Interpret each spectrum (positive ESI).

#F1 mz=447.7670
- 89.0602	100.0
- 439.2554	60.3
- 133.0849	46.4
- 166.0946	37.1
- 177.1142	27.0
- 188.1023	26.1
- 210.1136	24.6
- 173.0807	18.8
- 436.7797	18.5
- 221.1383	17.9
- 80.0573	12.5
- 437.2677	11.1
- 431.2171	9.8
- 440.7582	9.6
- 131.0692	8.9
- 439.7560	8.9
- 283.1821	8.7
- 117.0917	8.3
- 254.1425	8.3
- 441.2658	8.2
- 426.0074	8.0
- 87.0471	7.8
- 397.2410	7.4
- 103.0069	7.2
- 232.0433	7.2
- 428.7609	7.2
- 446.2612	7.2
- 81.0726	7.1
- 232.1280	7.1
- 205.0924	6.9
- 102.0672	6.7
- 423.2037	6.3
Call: Small ions: 117.0917 C6H13O2+, 89.0602 C4H9O2+. Retention 3.3 min.

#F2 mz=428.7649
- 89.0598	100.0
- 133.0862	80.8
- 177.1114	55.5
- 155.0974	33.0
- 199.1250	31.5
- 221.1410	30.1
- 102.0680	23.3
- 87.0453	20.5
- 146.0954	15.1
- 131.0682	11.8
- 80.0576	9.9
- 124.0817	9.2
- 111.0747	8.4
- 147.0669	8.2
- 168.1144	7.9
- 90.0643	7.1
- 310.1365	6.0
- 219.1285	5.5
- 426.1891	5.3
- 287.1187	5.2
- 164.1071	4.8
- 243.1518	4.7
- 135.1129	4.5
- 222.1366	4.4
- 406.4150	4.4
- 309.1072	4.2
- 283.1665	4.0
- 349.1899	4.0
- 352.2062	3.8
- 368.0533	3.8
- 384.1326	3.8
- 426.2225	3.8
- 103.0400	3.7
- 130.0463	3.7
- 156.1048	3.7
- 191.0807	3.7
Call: Small ions: 146.0954 C10H12N+, 133.0862 C6H13O3+, 89.0598 C4H9O2+. Retention 3.3 min.

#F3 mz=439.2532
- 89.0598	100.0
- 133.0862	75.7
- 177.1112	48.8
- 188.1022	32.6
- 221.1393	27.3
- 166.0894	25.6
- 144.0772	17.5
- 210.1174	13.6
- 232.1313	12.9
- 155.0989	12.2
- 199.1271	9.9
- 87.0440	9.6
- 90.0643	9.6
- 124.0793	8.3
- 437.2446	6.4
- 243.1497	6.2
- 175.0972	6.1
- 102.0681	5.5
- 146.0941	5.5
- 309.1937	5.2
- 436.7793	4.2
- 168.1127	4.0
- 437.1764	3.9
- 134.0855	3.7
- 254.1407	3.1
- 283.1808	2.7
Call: Best ion formula, uncertain: C20H39O10+. This ion alone may not settle the call. (p = 0.75). Retention 3.3 min.
Annotated peaks: 221.1393 C10H21O5+; 177.1112 C8H17O4+; 175.0972 C8H15O4+; 133.0862 C6H13O3+; 89.0598 C4H9O2+; 87.0440 C4H7O2+

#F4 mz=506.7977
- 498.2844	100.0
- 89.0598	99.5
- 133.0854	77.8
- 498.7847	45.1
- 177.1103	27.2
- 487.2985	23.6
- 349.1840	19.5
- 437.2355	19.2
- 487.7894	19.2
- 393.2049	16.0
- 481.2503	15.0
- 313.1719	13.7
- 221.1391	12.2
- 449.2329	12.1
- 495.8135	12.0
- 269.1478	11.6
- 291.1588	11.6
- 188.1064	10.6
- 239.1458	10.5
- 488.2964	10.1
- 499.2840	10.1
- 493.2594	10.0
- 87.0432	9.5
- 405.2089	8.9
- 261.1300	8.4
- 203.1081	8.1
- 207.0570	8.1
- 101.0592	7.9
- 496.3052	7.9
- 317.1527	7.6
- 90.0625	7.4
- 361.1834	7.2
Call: Small ions: 89.0598 C4H9O2+, 87.0432 C4H7O2+. Retention 3.3 min.

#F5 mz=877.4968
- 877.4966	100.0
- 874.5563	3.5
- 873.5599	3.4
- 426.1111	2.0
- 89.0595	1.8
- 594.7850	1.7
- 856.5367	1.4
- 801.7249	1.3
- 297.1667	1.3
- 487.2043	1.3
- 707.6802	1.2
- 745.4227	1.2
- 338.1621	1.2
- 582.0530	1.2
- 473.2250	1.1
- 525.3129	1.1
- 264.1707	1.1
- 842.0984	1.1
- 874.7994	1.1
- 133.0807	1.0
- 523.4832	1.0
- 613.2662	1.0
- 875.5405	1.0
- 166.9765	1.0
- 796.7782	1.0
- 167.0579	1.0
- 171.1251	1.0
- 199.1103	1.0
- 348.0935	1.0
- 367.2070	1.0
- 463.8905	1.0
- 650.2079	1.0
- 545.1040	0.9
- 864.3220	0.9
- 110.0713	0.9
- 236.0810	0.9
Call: Best ion formula, uncertain: C38H78NaO20+. This ion alone may not settle the call. Retention 3.3 min.

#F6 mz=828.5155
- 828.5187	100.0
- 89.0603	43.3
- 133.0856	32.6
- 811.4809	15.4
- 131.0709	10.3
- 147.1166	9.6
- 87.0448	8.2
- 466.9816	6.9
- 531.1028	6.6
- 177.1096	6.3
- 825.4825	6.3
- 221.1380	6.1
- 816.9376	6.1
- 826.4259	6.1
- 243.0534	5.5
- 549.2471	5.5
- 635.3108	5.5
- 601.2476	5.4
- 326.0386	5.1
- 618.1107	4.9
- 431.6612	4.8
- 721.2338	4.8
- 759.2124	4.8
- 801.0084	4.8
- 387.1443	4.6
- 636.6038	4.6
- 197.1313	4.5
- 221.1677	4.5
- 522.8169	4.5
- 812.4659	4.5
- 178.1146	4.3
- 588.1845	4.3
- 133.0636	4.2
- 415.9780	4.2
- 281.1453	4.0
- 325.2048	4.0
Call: [M+NH4]+ of C36H74O19, probably OCCOCCOCCOCCOCCOCCOCCOCCOCCOCCOCCOCCOCCOCCOCCOCCOCCOCCO. Retention 3.3 min.

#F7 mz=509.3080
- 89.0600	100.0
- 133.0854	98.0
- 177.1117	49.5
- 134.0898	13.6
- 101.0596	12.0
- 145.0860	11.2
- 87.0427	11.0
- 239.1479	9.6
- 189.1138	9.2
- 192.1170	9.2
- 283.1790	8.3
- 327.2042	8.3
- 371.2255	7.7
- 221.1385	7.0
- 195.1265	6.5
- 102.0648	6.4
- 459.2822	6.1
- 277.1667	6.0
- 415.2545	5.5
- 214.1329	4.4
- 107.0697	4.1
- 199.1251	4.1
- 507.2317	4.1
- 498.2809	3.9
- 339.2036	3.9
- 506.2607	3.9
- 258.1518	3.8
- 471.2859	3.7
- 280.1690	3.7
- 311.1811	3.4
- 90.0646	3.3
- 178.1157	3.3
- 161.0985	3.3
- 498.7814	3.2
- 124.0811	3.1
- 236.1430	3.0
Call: Best ion formula, uncertain: C26H46NaO8+. This scan alone may not settle the call. (p = 0.75). Retention 3.4 min.
Annotated peaks: 239.1479 C10H23O6+; 221.1385 C10H21O5+; 177.1117 C8H17O4+; 145.0860 C7H13O3+; 133.0854 C6H13O3+; 107.0697 C4H11O3+; 101.0596 C5H9O2+; 89.0600 C4H9O2+

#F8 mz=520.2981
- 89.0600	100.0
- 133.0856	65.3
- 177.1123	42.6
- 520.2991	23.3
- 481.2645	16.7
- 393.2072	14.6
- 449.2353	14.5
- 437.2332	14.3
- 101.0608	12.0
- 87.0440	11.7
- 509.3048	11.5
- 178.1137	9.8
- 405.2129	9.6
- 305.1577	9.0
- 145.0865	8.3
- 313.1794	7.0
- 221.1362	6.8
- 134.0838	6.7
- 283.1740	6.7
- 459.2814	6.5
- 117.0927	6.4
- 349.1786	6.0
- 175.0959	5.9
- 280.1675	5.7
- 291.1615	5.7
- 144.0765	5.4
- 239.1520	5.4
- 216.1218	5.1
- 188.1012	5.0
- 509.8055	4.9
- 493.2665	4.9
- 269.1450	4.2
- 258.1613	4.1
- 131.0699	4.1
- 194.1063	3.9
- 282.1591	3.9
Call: Small ions: 145.0865 C7H13O3+, 89.0600 C4H9O2+, 87.0440 C4H7O2+. Retention 3.4 min.

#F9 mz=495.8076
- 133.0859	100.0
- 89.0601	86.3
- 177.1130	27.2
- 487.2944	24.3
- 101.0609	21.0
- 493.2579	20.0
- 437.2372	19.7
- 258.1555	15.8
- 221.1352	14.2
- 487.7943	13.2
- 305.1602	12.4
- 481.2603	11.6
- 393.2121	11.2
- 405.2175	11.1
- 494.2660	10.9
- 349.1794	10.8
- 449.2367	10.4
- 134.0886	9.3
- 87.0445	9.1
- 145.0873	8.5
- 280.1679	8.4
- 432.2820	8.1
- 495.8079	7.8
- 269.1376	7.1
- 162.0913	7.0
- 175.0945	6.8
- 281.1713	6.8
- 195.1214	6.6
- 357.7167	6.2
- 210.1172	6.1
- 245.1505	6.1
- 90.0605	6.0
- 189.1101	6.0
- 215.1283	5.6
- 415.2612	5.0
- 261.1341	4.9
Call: Small ions: 133.0859 C6H13O3+, 89.0601 C4H9O2+, 87.0445 C4H7O2+. Retention 3.3 min.

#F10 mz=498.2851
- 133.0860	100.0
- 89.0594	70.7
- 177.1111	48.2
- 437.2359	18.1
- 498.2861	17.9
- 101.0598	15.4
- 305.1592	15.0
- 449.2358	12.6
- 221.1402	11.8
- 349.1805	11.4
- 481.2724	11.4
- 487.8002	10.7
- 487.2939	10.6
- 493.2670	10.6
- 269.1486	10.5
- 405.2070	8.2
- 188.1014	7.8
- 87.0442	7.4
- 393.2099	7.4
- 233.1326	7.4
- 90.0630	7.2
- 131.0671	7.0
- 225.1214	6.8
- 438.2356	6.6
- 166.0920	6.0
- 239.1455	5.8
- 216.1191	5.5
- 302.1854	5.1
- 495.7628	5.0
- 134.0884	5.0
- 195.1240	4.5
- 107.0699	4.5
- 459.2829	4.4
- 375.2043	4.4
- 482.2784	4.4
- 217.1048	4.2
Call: Small ions: 133.0860 C6H13O3+, 101.0598 C5H9O2+, 89.0594 C4H9O2+, 87.0442 C4H7O2+. Retention 3.3 min.

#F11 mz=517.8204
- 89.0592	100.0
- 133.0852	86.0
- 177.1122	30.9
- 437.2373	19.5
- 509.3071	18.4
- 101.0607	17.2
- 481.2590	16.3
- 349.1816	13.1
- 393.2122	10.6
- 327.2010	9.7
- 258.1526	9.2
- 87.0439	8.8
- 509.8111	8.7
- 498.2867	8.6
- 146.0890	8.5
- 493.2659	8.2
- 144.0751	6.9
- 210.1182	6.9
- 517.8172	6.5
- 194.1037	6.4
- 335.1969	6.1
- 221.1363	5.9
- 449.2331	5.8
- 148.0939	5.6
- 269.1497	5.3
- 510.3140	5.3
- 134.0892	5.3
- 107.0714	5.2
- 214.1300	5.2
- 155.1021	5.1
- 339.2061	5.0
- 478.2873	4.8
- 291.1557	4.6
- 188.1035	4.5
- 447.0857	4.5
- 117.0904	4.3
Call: Small ions: 89.0592 C4H9O2+, 87.0439 C4H7O2+. Retention 3.4 min.

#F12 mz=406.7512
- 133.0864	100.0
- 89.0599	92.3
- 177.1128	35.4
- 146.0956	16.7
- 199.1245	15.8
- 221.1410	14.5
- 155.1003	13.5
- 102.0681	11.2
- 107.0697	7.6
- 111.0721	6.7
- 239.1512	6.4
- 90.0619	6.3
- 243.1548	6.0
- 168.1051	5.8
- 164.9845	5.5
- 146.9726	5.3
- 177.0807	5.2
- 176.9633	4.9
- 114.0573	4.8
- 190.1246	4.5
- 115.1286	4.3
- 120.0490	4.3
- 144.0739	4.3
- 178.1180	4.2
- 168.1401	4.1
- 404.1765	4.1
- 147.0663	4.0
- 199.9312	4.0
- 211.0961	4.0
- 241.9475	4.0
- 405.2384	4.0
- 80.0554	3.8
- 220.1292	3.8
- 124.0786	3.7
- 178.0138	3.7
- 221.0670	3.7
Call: Small ions: 146.0956 C10H12N+, 133.0864 C6H13O3+, 107.0697 C4H11O3+, 89.0599 C4H9O2+. Retention 3.3 min.

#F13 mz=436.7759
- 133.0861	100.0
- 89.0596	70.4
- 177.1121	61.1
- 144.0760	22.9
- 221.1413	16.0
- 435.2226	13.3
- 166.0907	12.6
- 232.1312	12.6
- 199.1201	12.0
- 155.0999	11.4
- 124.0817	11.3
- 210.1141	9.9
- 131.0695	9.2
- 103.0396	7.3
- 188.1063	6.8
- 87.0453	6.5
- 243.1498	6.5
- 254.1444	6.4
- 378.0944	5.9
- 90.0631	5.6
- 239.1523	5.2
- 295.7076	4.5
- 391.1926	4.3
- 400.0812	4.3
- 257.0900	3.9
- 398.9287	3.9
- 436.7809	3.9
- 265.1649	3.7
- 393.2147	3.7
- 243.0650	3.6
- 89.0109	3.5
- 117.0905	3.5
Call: Small ions: 144.0760 C5H10N3O2+, 133.0861 C6H13O3+, 103.0396 C4H7O3+, 89.0596 C4H9O2+. Retention 3.3 min.

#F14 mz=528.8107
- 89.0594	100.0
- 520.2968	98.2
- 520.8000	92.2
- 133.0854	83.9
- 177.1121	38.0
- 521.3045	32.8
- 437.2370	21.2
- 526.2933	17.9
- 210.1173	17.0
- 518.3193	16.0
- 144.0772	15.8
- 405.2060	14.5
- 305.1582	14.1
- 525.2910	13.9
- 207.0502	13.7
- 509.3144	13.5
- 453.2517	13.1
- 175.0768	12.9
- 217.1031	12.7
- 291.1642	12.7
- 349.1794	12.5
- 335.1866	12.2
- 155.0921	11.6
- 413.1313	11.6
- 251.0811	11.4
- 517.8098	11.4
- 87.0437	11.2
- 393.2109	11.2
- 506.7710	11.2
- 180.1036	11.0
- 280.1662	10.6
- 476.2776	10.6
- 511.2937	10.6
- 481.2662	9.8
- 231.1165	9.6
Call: Small ions: 155.0921 C6H11N4O+, 89.0594 C4H9O2+, 87.0437 C4H7O2+. Retention 3.4 min.

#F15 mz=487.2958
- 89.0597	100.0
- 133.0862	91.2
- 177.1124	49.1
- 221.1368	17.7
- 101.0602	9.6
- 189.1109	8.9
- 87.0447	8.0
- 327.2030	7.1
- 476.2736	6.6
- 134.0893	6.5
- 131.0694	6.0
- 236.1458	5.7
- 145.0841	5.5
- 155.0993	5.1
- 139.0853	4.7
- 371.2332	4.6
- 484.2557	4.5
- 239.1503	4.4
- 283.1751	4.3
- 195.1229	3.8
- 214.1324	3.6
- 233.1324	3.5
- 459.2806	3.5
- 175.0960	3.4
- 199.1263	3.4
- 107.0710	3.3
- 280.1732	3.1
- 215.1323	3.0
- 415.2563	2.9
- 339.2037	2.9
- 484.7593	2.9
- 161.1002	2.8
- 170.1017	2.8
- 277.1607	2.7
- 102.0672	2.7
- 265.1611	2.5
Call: Small ions: 133.0862 C6H13O3+, 101.0602 C5H9O2+, 89.0597 C4H9O2+, 87.0447 C4H7O2+. Retention 3.3 min.

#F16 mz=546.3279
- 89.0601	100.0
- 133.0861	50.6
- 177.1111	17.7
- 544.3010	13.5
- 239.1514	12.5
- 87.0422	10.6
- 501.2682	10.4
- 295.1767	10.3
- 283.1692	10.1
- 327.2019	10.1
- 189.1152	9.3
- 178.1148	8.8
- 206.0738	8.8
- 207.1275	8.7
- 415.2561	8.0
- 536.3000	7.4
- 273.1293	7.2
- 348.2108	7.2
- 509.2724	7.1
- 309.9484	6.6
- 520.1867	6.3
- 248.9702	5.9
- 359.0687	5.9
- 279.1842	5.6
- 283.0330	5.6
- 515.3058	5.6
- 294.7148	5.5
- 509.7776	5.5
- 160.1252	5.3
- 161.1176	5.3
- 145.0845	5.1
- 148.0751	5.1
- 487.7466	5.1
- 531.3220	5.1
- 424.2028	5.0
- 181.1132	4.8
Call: Best ion formula, uncertain: C27H48NO10+. (p = 0.83). Retention 3.3 min.
Annotated peaks: 501.2682 C25H41O10+ (C2H7N lost); 327.2019 C14H31O8+; 295.1767 C16H25NO4+•; 283.1692 C19H23O2+; 239.1514 C13H21NO3+•; 177.1111 C8H17O4+; 161.1176 C8H17O3+; 148.0751 C9H10NO+; 133.0861 C6H13O3+; 89.0601 C4H9O2+
Candidates for C27H47NO10 [M+H]+, with the chance of each: C=C1CC(OC)(C(OC)C(=O)NC2OCOC3C2OC(CC(COC)OC)C(C)(C)C3OC)OC(C)C1C, p=0.15; none of these, p=0.85

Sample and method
Organism: Homo sapiens
Instrument: maXis impact HD
Preparation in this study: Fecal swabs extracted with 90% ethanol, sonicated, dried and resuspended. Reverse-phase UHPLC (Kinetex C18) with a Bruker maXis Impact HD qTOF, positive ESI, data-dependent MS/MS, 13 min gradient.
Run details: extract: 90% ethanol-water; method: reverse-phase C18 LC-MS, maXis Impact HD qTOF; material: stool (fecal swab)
Dataset: American Gut Phase 1 - Metabolomics
Tags: human, stool, fecal, metabolome
Accession: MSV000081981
